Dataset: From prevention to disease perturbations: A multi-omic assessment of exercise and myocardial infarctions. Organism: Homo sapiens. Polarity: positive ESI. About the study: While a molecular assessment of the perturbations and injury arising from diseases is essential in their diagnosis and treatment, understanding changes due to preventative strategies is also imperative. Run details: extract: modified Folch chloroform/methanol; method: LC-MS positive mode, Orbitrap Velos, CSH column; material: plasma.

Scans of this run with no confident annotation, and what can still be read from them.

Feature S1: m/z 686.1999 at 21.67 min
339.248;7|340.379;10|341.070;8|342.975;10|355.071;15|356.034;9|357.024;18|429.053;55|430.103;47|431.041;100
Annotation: Likely siloxane background ion. A better scan would help confirm this.

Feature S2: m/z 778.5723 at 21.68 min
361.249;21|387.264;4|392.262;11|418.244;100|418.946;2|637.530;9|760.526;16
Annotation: Tentatively the lipid PE 40:4 (C45H82NO8P, [M+H-H2O]+).
Peak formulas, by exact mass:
  361.249: C19H38O4P+
  387.264: C21H40O4P+
  637.530: C39H74O4P+

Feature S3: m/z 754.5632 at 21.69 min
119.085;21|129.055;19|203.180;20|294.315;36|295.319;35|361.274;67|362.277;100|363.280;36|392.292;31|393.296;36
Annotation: Low-mass fragments fit 129.055 C6H9O3+, 119.085 C9H11+.
